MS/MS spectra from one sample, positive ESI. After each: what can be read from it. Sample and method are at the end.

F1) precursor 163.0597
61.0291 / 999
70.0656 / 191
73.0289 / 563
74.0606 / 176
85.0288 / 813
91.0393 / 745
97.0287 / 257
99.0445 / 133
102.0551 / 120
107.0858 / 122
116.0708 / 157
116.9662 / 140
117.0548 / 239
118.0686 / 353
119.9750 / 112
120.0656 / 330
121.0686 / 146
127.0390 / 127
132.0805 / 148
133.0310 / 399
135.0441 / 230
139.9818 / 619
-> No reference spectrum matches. No formula scored well. Neutral losses: 2 H2O to 127.0390, CH2O2 to 117.0548, CH2O2 + H2O to 99.0445. Low-mass fragments fit 117.0548 C5H9O3+, 102.0551 C4H8NO2+, 99.0445 C5H7O2+, 97.0287 C5H5O2+, 91.0393 C3H7O3+, 85.0288 C4H5O2+. RT = 172 s

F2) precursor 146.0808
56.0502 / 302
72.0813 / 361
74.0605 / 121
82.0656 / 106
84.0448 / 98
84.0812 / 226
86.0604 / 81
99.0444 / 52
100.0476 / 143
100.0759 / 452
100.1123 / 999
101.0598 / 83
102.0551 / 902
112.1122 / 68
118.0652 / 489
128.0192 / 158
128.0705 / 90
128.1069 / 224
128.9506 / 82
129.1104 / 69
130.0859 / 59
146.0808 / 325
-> Likely formula C6H11NO3 ([M+H]+, ion C6H12NO3+). Estimated probability 0.79. RT = 159 s.
Peak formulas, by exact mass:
56.0502: C3H6N+ loss of C3H6O3
72.0813: C4H10N+ loss of C2H2O3
74.0605: C3H8NO+ loss of C3H4O2
82.0656: C5H8N+ loss of CH2O2 + H2O
84.0448: C4H6NO+ loss of C2H6O2
84.0812: C5H10N+ loss of CH2O3
86.0604: C4H8NO+ loss of C2H4O2
99.0444: C5H7O2+ loss of CH5NO
100.0759: C5H10NO+ loss of CH2O2
101.0598: C5H9O2+ loss of CH3NO
102.0551: C4H8NO2+ loss of C2H4O
128.0705: C6H10NO2+ loss of H2O
146.0808: C6H12NO3+ (precursor)

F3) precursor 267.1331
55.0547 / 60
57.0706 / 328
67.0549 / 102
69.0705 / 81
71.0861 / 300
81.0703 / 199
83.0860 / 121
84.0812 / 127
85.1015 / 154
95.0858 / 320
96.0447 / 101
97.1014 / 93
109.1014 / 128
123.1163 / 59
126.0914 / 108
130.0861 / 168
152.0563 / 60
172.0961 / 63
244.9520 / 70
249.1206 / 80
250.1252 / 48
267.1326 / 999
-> Likely formula C13H19N2O4 ([M]+, ion C13H19N2O4+). Estimated probability 0.82. RT = 164 s.
Chance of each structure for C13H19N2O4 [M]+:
22% CC(=O)NC(CCCC[n+]1cccc(O)c1)C(=O)O (in silico)
78% something else
Peak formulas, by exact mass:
55.0547: C4H7+
57.0706: C4H9+
67.0549: C5H7+
69.0705: C5H9+
71.0861: C5H11+
81.0703: C6H9+
83.0860: C6H11+
84.0812: C5H10N+
85.1015: C6H13+
95.0858: C7H11+
96.0447: C5H6NO+
97.1014: C7H13+
109.1014: C8H13+
123.1163: C9H15+
126.0914: C7H12NO+
130.0861: C6H12NO2+
172.0961: C8H14NO3+ loss of C5H5NO
267.1326: C13H19N2O4+ (precursor)

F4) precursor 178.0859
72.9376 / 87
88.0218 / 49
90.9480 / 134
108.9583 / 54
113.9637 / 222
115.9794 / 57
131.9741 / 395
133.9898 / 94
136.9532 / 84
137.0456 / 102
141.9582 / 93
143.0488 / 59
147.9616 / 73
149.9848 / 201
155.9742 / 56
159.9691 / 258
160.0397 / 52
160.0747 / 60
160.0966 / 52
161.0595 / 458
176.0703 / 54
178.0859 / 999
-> Composition C10H12NO2+; not identified further. RT = 168 s

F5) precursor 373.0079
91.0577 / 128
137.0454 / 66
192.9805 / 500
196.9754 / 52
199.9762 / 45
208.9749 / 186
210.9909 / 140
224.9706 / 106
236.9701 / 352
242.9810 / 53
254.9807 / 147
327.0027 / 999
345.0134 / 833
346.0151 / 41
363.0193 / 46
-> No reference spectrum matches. Ranked ion formulas (unconfirmed): C11H9N4O9S+ (83% of fragment height). Neutral losses: CO to 345.0134, CH2O2 to 327.0027. Low-mass fragments fit 137.0454 C5H5N4O+. RT = 159 s

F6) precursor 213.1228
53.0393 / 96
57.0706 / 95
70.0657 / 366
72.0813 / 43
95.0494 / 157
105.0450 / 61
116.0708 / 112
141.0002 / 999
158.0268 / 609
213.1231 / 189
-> Likely formula C10H16N2O3 ([M+H]+, ion C10H17N2O3+). Some main peaks are unassigned, so the spectrum may be mixed. RT = 153 s

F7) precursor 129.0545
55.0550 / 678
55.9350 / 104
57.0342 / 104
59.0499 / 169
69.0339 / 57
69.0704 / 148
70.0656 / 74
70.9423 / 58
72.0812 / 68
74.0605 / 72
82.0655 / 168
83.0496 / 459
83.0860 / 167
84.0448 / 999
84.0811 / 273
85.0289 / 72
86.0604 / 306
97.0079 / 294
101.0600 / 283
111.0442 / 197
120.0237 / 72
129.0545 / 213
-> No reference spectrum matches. No formula scored well. Neutral losses: H2O to 111.0442, CO to 101.0600, CH2O2 to 83.0496, C2H2O3 to 55.0550. Low-mass fragments fit 111.0442 C6H7O2+, 101.0600 C5H9O2+, 84.0448 C4H6NO+, 83.0496 C5H7O+, 69.0339 C4H5O+. Commonly read as 84.0448 (glutamate or glutamine fragment), though other structures fit. RT = 154 s

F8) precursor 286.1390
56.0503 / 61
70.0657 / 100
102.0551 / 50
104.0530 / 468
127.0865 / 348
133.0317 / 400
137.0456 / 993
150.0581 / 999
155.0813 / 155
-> Composition C12H20N3O5+; not identified further. Some main peaks are unassigned, so the spectrum may be mixed. RT = 153 s

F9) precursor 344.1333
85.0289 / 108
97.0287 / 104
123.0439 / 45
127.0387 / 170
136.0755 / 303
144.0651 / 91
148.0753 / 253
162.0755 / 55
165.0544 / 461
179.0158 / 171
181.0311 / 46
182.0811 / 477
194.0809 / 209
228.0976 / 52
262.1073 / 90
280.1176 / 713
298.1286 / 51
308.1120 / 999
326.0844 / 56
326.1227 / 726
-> [M+H]+ of C15H21NO8; probably N-Fructosyl tyrosine, O=C(O)C(Cc1ccc(O)cc1)NCC1(O)OC(CO)C(O)C1O or a near isomer. Likely class: Carboxylic acids and derivatives. Estimated probability 0.85. RT = 164 s.
Chance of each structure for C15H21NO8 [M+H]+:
13% N-Fructosyl tyrosine, O=C(O)C(Cc1ccc(O)cc1)NCC1(O)OC(CO)C(O)C1O
13% N-(1-deoxy-fructopyranos-1-yl)-tyrosine betaine, O=C(O)C(Cc1ccc(O)cc1)NCC1(O)OCC(O)C(O)C1O
3% O=C(O)C(Cc1ccc(O)cc1)NCC(=O)C(O)C(O)C(O)CO
71% something else
Peak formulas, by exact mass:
85.0289: C4H5O2+
97.0287: C5H5O2+
123.0439: C7H7O2+
127.0387: C6H7O3+
136.0755: C8H10NO+
144.0651: C6H10NO3+
148.0753: C9H10NO+
162.0755: C6H12NO4+
165.0544: C9H9O3+
182.0811: C9H12NO3+
194.0809: C10H12NO3+
262.1073: C14H16NO4+ loss of CH6O4
280.1176: C14H18NO5+ loss of CH2O2 + H2O
298.1286: C14H20NO6+ loss of CH2O2
308.1120: C15H18NO6+ loss of 2 H2O
326.1227: C15H20NO7+ loss of H2O

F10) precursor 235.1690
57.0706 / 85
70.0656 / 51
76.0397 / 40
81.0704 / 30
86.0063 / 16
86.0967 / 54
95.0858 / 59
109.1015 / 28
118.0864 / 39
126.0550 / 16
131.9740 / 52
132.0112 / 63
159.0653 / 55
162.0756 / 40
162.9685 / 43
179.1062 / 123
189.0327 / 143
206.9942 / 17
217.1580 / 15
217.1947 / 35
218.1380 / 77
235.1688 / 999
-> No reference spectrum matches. No formula scored well. Neutral losses: H2O to 217.1580, C4H8 to 179.1062. Low-mass fragments fit 109.1015 C8H13+, 95.0858 C7H11+, 86.0967 C5H12N+, 70.0656 C4H8N+. Commonly read as 86.0967 (leucine or isoleucine immonium), 70.0656 (proline immonium), though other structures fit. RT = 167 s

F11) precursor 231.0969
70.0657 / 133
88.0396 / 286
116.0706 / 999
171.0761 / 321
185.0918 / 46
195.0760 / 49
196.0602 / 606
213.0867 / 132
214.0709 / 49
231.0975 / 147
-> [M+H]+ of C9H14N2O5; probably Aspartyl-proline, NC(CC(=O)O)C(=O)N1CCCC1C(=O)O or a near isomer. Likely class: Carboxylic acids and derivatives. Estimated probability 0.71. RT = 151 s.
Chance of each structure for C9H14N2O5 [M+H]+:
71% Aspartyl-proline, NC(CC(=O)O)C(=O)N1CCCC1C(=O)O
29% something else
Peak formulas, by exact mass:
70.0657: C4H8N+
88.0396: C3H6NO2+
116.0706: C5H10NO2+
171.0761: C7H11N2O3+ loss of C2H4O2
185.0918: C8H13N2O3+ loss of CH2O2
195.0760: C9H11N2O3+ loss of 2 H2O
196.0602: C9H10NO4+ loss of H2O + NH3
213.0867: C9H13N2O4+ loss of H2O
214.0709: C9H12NO5+ loss of NH3
231.0975: C9H15N2O5+ (precursor)

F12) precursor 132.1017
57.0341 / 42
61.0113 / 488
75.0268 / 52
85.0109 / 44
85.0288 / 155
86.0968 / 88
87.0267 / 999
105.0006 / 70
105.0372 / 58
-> Composition C6H14NO2+; not identified further. Some main peaks are unassigned, so the spectrum may be mixed. RT = 152 s

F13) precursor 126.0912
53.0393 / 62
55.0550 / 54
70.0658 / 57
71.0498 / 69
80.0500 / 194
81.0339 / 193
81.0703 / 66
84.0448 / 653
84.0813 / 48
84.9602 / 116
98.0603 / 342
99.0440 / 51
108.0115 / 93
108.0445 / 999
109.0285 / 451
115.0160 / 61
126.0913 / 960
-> Likely formula C7H11NO ([M+H]+, ion C7H12NO+). RT = 160 s

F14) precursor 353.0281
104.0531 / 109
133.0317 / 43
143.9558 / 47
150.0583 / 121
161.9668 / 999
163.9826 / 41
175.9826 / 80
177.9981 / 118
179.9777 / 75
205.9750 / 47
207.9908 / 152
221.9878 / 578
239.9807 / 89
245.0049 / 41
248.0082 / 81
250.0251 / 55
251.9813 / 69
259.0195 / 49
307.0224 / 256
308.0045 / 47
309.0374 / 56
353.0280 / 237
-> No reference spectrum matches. Ranked ion formulas (unconfirmed): C10H13N2O10S+ (86% of fragment height). Neutral losses: CH2O2 to 307.0224. RT = 152 s

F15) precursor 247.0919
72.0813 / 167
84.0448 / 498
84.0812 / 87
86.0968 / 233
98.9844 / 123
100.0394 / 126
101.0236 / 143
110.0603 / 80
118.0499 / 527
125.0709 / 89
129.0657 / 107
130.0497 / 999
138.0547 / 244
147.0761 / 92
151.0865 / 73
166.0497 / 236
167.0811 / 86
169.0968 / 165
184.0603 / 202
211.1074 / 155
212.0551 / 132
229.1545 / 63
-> Tentatively succinylglutamine, NC(=O)CCC(NC(=O)CCC(=O)O)C(=O)O or a related isomer (C9H14N2O6, [M+H]+). Estimated probability 0.50. RT = 167 s.
Chance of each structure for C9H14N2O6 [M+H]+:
43% succinylglutamine, NC(=O)CCC(NC(=O)CCC(=O)O)C(=O)O
8% 2-[(4-amino-4-oxobutanoyl)amino]pentanedioic acid, NC(=O)CCC(=O)NC(CCC(=O)O)C(=O)O
49% something else
Peak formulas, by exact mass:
72.0813: C4H10N+
84.0448: C4H6NO+
84.0812: C5H10N+
86.0968: C5H12N+
100.0394: C4H6NO2+
101.0236: C4H5O3+
110.0603: C6H8NO+
118.0499: C4H8NO3+
125.0709: C6H9N2O+
129.0657: C5H9N2O2+
130.0497: C5H8NO3+
138.0547: C7H8NO2+
147.0761: C5H11N2O3+
151.0865: C8H11N2O+ loss of CH4O5
166.0497: C8H8NO3+ loss of CH7NO3
167.0811: C8H11N2O2+ loss of CH4O4
169.0968: C8H13N2O2+ loss of CH2O4
184.0603: C8H10NO4+ loss of CH5NO2
212.0551: C9H10NO5+ loss of H2O + NH3

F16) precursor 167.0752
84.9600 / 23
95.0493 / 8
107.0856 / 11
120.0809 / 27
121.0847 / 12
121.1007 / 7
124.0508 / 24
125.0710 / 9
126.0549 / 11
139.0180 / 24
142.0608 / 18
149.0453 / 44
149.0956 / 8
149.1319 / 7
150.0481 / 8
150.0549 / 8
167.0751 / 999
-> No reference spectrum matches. No formula scored well. Low-mass fragments fit 121.1007 C9H13+, 120.0809 C8H10N+, 107.0856 C8H11+. Commonly read as 120.0809 (phenylalanine immonium), though other structures fit. RT = 160 s

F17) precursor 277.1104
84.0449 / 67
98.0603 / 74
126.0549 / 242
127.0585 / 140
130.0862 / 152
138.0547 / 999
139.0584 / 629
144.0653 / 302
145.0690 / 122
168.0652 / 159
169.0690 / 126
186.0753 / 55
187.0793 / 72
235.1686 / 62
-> The ion at 139.0584 would be the monomer if this is a proton-bound dimer. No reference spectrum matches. No formula scored well. Low-mass fragments fit 98.0603 C5H8NO+. RT = 173 s

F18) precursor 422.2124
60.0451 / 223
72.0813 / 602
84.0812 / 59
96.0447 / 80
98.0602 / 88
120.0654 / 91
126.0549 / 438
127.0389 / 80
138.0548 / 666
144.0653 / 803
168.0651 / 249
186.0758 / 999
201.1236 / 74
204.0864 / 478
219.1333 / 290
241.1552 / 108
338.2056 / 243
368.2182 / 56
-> Likely formula C17H31N3O9 ([M+H]+, ion C17H32N3O9+). Estimated probability 0.87. RT = 155 s.
Chance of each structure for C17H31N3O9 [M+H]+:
17% CC(=O)NC1C(OC(C)C(N)C(=O)NC(C(=O)O)C(C)C)OC(CO)C(O)C1O (in silico)
83% something else
Peak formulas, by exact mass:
60.0451: C2H6NO+
72.0813: C4H10N+
84.0812: C5H10N+
96.0447: C5H6NO+
98.0602: C5H8NO+
120.0654: C4H10NO3+
126.0549: C6H8NO2+
127.0389: C6H7O3+
138.0548: C7H8NO2+
144.0653: C6H10NO3+
168.0651: C8H10NO3+
186.0758: C8H12NO4+
201.1236: C9H17N2O3+
204.0864: C8H14NO5+
219.1333: C9H19N2O4+
241.1552: C12H21N2O3+

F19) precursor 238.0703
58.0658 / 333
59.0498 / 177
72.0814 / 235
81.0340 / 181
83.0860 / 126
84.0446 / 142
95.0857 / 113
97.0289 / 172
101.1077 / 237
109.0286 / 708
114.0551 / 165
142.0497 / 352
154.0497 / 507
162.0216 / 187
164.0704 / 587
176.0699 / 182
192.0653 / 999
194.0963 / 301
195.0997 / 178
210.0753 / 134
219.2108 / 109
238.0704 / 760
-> Likely formula C11H11NO5 ([M+H]+, ion C11H12NO5+). Estimated probability 0.78. RT = 166 s.
Chance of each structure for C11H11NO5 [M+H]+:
8% O=C(CN1C(=O)CCC1C(=O)O)c1ccco1
4% O=Cc1ccc(CN2C(=O)CCC2C(=O)O)o1 (in silico)
88% something else
Peak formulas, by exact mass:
58.0658: C3H8N+
59.0498: C3H7O+
81.0340: C5H5O+
84.0446: C4H6NO+
97.0289: C5H5O2+
109.0286: C6H5O2+
114.0551: C5H8NO2+
142.0497: C6H8NO3+ loss of C5H4O2
154.0497: C7H8NO3+ loss of C4H4O2
164.0704: C9H10NO2+ loss of C2H2O3
176.0699: C10H10NO2+ loss of CH2O3
192.0653: C10H10NO3+ loss of CH2O2
210.0753: C10H12NO4+ loss of CO
238.0704: C11H12NO5+ (precursor)

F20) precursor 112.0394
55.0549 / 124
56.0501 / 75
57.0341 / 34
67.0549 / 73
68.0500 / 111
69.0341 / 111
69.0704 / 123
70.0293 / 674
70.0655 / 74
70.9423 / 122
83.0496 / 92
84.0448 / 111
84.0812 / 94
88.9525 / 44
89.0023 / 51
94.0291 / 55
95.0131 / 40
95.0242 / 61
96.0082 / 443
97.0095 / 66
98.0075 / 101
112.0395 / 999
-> Likely formula C5H5NO2 ([M+H]+, ion C5H6NO2+). Estimated probability 0.72. RT = 169 s.
Peak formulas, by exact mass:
56.0501: C3H6N+ loss of C2O2
57.0341: C3H5O+ loss of C2HNO
68.0500: C4H6N+ loss of CO2
69.0341: C4H5O+ loss of HNCO
70.0293: C3H4NO+ loss of C2H2O
84.0448: C4H6NO+ loss of CO
94.0291: C5H4NO+ loss of H2O
95.0131: C5H3O2+ loss of NH3
96.0082: C4H2NO2+ loss of CH4
112.0395: C5H6NO2+ (precursor)

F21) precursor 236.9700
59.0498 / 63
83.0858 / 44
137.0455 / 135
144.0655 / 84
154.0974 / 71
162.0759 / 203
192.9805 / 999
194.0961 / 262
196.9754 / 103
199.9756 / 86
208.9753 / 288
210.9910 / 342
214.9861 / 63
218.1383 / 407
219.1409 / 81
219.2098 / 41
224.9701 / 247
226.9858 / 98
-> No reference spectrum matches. No formula scored well. Neutral losses: CO to 208.9753, CO2 to 192.9805. RT = 160 s

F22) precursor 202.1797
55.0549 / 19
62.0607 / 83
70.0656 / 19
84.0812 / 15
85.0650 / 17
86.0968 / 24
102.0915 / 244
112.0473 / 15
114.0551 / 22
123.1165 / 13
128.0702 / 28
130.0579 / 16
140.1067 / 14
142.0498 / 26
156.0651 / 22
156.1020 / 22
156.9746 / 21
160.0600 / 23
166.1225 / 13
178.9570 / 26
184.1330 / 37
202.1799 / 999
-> Likely formula C11H23NO2 ([M+H]+, ion C11H24NO2+). Estimated probability 0.74. RT = 163 s.
Chance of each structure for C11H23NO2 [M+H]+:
16% 4-Hydroxy-1-(2-hydroxyethyl)-2,2,6,6-tetramethylpiperidine, CC1(C)CC(O)CC(C)(C)N1CCO
84% something else
Peak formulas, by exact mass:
55.0549: C4H7+
62.0607: C2H8NO+
70.0656: C4H8N+
84.0812: C5H10N+
85.0650: C5H9O+
86.0968: C5H12N+
102.0915: C5H12NO+
123.1165: C9H15+ loss of C2H9NO2
140.1067: C8H14NO+ loss of C3H10O
202.1799: C11H24NO2+ (precursor)

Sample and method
Species: Mus musculus
Treatment: high-fat diet
Title: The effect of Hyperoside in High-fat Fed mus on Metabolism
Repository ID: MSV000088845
